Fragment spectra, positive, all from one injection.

{"spectrum": "S1", "precursor_mz": 256.1178, "msms": {"84.0788": [13, "C5H10N+"], "85.0274": [100, "C4H5O2+"], "86.0304": 8, "95.0114": [20, "C5H3O2+"], "108.0424": [9, "C6H6NO+"], "108.0793": [17, "C7H10N+"], "113.0218": [14, "C5H5O3+"], "130.0479": [28, "C5H8NO3+"], "131.0517": 6, "144.0999": [11, "C7H14NO2+"], "148.1109": [15, "C10H14N+"], "150.0907": [27, "C9H12NO+"], "152.0259": 8, "164.1045": [7, "C10H14NO+ (C2H4O4 lost)"], "178.0853": [10, "C10H12NO2+ (C2H6O3 lost)"], "192.1010": [11, "C11H14NO2+ (CH2O2 + H2O lost)"], "197.0462": 10, "197.0620": 10}}
Annotation: Ion C12H18NO5+, likely [M+H]+ of C12H17NO5; structure open. This scan alone may not settle the call. It comes off at 0.5 min.
Ranked candidates for C12H17NO5 [M+H]+: 2-furoylcarnitine, C[N+](C)(C)CC(CC(=O)[O-])OC(=O)c1ccco1 0.49; something else 0.51

{"spectrum": "S2", "precursor_mz": 181.0705, "msms": {"81.0426": [10, "C4H5N2+"], "92.0497": [8, "C6H6N+ (CH3N3O2 lost)"], "107.0588": [9, "C6H7N2+ (CH2N2O2 lost)"], "108.0548": [16, "C5H6N3+ (C2H3NO2 lost)"], "109.0757": [12, "C6H9N2+ (CN2O2 lost)"], "110.0697": [26, "C5H8N3+ (C2HNO2 lost)"], "113.0336": [15, "C4H5N2O2+ (C3H4N2 lost)"], "119.0600": 10, "122.0576": 13, "123.0419": 23, "125.0228": 15, "135.0627": 12, "137.0751": 9, "138.0654": [100, "C6H8N3O+ (HNCO lost)"], "139.0679": 14, "163.0591": [21, "C7H7N4O+ (H2O lost)"], "166.0826": 11, "181.0701": [43, "precursor"]}}
Annotation: Likely Theobromine, Cn1cnc2c1c(=O)[nH]c(=O)n2C (C7H8N4O2, [M+H]+). It comes off at 0.6 min.
Ranked candidates for C7H8N4O2 [M+H]+: Theobromine, Cn1cnc2c1c(=O)[nH]c(=O)n2C 0.84; something else 0.16

{"spectrum": "S3", "precursor_mz": 255.1330, "msms": {"84.0430": [5, "C4H6NO+"], "84.0798": [13, "C5H10N+"], "94.0647": [7, "C6H8N+"], "108.0430": [4, "C6H6NO+"], "120.0789": [10, "C8H10N+"], "121.0269": [5, "C7H5O2+"], "130.0490": [6, "C5H8NO3+"], "132.0802": [8, "C9H10N+"], "133.0872": 14, "134.0946": [6, "C9H12N+"], "143.0721": 5, "146.0941": [7, "C10H12N+"], "148.1108": [100, "C10H14N+"], "149.1139": 11, "158.0960": [12, "C11H12N+ (CH7NO4 lost)"], "163.1223": [6, "C10H15N2+ (C2H4O4 lost)"], "175.1212": [26, "C11H15N2+ (CH4O4 lost)"], "176.1059": [5, "C11H14NO+ (CH5NO3 lost)"]}}
Annotation: Ion C12H19N2O4+, likely [M+H]+ of C12H18N2O4; structure open. It comes off at 0.6 min.
Ranked candidates for C12H18N2O4 [M+H]+: pyrraline, NC(CCCCn1c(C=O)ccc1CO)C(=O)O 0.30; something else 0.70

{"spectrum": "S4", "precursor_mz": 195.0757, "msms": {"65.0382": [9, "C5H5+"], "92.0486": [38, "C6H6N+ (*c1ccc(N)cc1)"], "93.0519": 3, "94.0278": 4, "108.0428": 2, "112.0391": [5, "C5H6NO2+ (C4H5NO lost)"], "120.0431": [93, "C7H6NO+ (*C(=O)c1ccc(N)cc1)"], "121.0278": [100, "C7H5O2+ (C2H6N2O lost)"], "121.0767": 3, "122.0284": 4, "122.0824": 3, "134.0598": 3, "136.0725": 2, "138.0645": 3, "140.0358": 3, "148.0726": 3, "150.0889": 4, "176.1060": 3}}
Annotation: Likely 4-Aminohippuric acid, Nc1ccc(C(=O)NCC(=O)O)cc1 (C9H10N2O3, [M+H]+). It comes off at 0.7 min.
Ranked candidates for C9H10N2O3 [M+H]+: 4-Aminohippuric acid, Nc1ccc(C(=O)NCC(=O)O)cc1 0.79; something else 0.21

{"spectrum": "S5", "precursor_mz": 197.0650, "msms": {"65.0383": [6, "C5H5+"], "92.0476": [10, "C6H6N+"], "93.0326": 14, "94.0271": [6, "C5H4NO+"], "109.0611": 2, "111.0428": 15, "112.0394": [19, "C5H6NO2+ (C2H3N3O lost)"], "120.0439": 11, "121.0286": 100, "122.0295": 7, "125.0593": 3, "140.0439": [92, "C5H6N3O2+ (C2H3NO lost)"], "141.0471": 4, "153.0557": 2, "158.0545": 2, "166.0254": 2, "182.0440": 14, "197.0653": [18, "precursor"]}}
Annotation: Ion formula C7H9N4O3+; adduct and structure open. Likely class: Imidazopyrimidines. It comes off at 0.8 min.

{"spectrum": "S6", "precursor_mz": 185.1272, "msms": {"70.0635": 3, "91.0543": 2, "98.0585": [62, "C5H8NO+ (C4H9NO lost)"], "99.0624": 5, "100.0741": 3, "125.1060": [7, "C7H13N2+ (C2H4O2 lost)"], "126.0902": [100, "C7H12NO+ (*CCCN1CCCC1=O)"], "127.0940": 11, "140.1432": 2}}
Annotation: Likely N-[3-(2-oxopyrrolidin-1-yl)propyl]acetamide, CC(=O)NCCCN1CCCC1=O (C9H16N2O2, [M+H]+). It comes off at 0.8 min.
Ranked candidates for C9H16N2O2 [M+H]+: N-[3-(2-oxopyrrolidin-1-yl)propyl]acetamide, CC(=O)NCCCN1CCCC1=O 0.77; something else 0.23

{"spectrum": "S7", "precursor_mz": 241.1163, "msms": {"84.0794": [19, "C5H10N+"], "85.0267": [20, "C4H5O2+"], "105.0329": [15, "C7H5O+"], "109.0264": [17, "C6H5O2+"], "117.0682": 4, "119.0721": 4, "130.0858": 3, "134.0947": [100, "C9H12N+"], "135.0946": 10, "149.1066": 3, "150.0572": 4, "180.0669": 3, "197.1304": 4}}
Annotation: Tentative composition C11H17N2O4+. This scan alone may not settle the call. It comes off at 1.3 min.

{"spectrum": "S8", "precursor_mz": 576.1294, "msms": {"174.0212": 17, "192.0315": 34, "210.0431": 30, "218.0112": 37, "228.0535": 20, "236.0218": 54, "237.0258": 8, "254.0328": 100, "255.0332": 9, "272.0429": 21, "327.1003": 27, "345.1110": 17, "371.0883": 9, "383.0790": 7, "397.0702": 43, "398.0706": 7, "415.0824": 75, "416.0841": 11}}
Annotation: Formula candidates: C30H26NO9S+ (score 0.16, explains 100%). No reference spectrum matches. It comes off at 1.4 min.

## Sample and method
Organism: Homo sapiens
MS platform: maXis
This injection: material: urine; treatment: shipping simulation
Project: Urine Storage Study 5.16.22
Repository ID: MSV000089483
